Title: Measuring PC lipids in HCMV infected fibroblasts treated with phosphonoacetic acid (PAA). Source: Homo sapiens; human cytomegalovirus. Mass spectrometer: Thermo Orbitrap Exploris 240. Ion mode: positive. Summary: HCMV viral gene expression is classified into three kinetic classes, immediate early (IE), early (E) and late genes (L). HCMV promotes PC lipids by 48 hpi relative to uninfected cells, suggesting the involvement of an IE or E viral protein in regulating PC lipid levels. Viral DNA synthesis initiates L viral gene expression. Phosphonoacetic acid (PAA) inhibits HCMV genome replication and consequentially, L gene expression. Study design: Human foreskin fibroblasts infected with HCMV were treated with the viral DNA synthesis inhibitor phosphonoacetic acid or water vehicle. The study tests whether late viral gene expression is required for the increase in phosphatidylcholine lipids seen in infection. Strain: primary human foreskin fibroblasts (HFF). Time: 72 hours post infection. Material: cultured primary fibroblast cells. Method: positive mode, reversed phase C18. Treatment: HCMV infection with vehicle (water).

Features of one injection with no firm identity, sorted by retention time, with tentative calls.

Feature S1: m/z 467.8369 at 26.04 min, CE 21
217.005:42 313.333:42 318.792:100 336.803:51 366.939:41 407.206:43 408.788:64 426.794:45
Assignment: Likely inorganic or metal-containing ion.

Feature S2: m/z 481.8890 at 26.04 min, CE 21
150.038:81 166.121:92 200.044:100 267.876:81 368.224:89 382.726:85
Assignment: Likely inorganic or metal-containing ion. This scan alone may not settle the call.

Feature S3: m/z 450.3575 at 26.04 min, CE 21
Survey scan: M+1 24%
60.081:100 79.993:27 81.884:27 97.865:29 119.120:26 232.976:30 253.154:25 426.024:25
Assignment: Tentative composition C27H48NO4+. Much of the strong signal is not assigned to this ion.

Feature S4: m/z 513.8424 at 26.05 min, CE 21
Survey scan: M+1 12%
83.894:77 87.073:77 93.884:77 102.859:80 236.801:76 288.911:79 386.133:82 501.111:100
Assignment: Likely inorganic or metal-containing ion.

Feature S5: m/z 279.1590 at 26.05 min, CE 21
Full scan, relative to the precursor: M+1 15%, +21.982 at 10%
85.910:10 149.023:100[C8H5O3+] 167.034:23[C8H7O4+] 179.051:9 251.070:9 279.160:12[C16H23O4+ (precursor)]
Assignment: Likely formula C16H22O4 ([M+H]+, ion C16H23O4+).
Structure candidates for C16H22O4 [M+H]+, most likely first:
  Diisobutyl phthalate, CC(C)COC(=O)c1ccccc1C(=O)OCC(C)C (30%)
  Octyl hydrogen phthalate, CCCCCCCCOC(=O)c1ccccc1C(=O)O (5%)
  Dibutyl phthalate, CCCCOC(=O)c1ccccc1C(=O)OCCCC (3%)
  other (62%)

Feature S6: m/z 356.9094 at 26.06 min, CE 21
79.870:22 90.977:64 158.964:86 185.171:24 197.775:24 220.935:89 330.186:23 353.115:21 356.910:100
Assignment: Likely inorganic or metal-containing ion.

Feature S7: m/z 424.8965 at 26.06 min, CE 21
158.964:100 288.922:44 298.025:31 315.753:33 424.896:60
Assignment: Likely inorganic or metal-containing ion.

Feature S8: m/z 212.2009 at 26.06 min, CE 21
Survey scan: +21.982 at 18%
53.052:5 55.957:5 140.143:32[C9H18N+] 154.159:7[C10H20N+] 203.085:27 212.201:100[C13H26NO+ (precursor)]
Assignment: Tentative composition C13H26NO+.

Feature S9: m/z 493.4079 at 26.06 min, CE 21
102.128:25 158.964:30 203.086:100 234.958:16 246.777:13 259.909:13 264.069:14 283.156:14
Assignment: Tentative composition C30H54NO4+. What was isolated is the M+1 isotope of that ion.

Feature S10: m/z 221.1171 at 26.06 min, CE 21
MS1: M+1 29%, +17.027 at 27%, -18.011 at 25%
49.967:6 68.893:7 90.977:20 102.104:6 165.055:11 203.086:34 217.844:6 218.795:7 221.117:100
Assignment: Tentative composition C13H17O3+. Possibly formed in the source.

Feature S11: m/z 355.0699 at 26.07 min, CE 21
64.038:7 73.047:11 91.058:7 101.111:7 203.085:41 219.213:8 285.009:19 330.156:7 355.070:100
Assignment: Likely siloxane background ion.

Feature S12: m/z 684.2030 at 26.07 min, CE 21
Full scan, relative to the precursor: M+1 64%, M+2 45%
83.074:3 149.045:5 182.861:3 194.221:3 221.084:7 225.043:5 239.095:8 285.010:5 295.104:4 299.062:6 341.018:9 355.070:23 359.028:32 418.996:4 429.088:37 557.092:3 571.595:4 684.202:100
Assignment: Likely siloxane background ion.

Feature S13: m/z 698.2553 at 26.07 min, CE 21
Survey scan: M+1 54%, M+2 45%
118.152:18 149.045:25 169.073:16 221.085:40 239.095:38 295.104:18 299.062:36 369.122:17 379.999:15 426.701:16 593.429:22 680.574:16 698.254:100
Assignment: Likely siloxane background ion. This scan alone may not settle the call.

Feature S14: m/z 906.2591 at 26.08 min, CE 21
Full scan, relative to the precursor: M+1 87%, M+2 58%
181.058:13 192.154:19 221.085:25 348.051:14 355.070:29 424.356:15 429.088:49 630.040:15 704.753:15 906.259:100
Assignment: Likely siloxane background ion. This scan alone may not settle the call.

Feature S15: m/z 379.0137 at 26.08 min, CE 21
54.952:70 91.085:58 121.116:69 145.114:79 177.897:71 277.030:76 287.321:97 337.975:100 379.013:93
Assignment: Likely inorganic or metal-containing ion. This scan alone may not settle the call.
